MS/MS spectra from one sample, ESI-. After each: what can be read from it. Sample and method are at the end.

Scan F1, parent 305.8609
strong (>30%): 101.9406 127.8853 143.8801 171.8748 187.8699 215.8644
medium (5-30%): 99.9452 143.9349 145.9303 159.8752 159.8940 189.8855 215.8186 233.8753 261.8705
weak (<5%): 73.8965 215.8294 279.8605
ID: Reads as inorganic or metal-containing ion. RT 0.2 min. CE 35.

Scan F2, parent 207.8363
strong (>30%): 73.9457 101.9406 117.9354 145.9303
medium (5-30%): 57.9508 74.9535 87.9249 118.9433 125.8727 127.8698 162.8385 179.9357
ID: Reads as inorganic or metal-containing ion. The spectrum may be mixed. RT 0.6 min. CE 35.

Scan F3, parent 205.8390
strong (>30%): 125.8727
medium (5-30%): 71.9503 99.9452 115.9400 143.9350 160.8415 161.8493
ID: Reads as inorganic or metal-containing ion. RT 0.6 min. CE 35.

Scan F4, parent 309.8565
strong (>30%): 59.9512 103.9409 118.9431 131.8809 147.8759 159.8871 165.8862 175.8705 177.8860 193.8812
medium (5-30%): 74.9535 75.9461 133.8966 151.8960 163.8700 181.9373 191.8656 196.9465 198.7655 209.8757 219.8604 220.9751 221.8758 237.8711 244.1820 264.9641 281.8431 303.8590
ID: Reads as inorganic or metal-containing ion. RT 0.7 min. CE 35.

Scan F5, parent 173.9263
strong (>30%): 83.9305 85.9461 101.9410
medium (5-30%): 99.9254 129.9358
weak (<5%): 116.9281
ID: Reads as inorganic or metal-containing ion. RT 0.7 min. CE 35.

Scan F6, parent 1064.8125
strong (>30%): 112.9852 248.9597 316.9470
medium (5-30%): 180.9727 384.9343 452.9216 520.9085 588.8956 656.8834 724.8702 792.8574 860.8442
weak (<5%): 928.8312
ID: Reads as salt cluster ion (C16H12O28F6Na13-). RT 0.9 min. CE 35.

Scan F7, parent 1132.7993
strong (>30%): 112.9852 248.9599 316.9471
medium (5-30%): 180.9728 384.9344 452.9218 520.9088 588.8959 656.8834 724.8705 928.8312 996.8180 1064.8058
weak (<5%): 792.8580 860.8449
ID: Reads as salt cluster ion (C17H15O32F3Na15-). RT 0.9 min. CE 35.

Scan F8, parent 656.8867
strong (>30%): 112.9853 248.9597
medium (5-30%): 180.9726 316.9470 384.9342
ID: Reads as inorganic or metal-containing ion. RT 0.9 min. CE 35.

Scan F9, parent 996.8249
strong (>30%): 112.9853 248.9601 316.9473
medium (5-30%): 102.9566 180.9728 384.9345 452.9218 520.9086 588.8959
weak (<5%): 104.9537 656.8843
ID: Reads as salt cluster ion (C15H11O26F6Na12-). RT 0.9 min. CE 35.

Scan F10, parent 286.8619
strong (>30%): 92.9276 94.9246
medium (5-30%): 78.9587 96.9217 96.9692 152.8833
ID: Reads as inorganic or metal-containing ion. RT 1.0 min. CE 35.

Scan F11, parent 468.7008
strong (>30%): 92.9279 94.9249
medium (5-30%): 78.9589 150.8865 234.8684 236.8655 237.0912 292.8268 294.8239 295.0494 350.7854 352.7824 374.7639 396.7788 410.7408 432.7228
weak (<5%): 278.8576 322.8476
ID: Reads as inorganic or metal-containing ion. RT 1.0 min. CE 35.

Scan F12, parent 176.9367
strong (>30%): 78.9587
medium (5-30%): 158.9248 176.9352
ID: Reads as inorganic or metal-containing ion. This scan alone may not settle the call. RT 1.0 min. CE 35.

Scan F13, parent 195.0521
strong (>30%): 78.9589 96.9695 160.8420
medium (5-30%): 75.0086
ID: Tentative composition C6H11O7-. Some main peaks are unassigned, so the spectrum may be mixed. The spectrum may be mixed. RT 1.1 min. CE 35.

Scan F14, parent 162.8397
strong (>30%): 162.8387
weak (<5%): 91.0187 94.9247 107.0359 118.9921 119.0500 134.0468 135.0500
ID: Unknown. RT 1.1 min. CE 35.

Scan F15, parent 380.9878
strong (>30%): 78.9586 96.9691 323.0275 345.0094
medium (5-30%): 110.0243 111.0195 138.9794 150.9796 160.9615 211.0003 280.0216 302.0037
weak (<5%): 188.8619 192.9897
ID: Neutral losses: HCl to 345.0094. RT 1.5 min. CE 35.

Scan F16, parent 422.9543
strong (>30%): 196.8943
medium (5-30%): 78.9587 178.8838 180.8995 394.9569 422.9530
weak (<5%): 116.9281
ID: Reads as inorganic or metal-containing ion. RT 1.5 min. CE 35.

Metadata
Sample origin: Homo sapiens
Instrument: Thermo Orbitrap Fusion Lumos Tribrid
Study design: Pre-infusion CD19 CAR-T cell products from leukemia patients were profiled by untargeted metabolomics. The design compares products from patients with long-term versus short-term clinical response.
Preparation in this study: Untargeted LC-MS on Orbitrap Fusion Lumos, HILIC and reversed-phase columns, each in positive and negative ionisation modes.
Sample: clinical group: leukemia; method: reversed-phase negative mode; material: pre-infusion CD19 CAR-T cells; outcome: Long term responders
Project: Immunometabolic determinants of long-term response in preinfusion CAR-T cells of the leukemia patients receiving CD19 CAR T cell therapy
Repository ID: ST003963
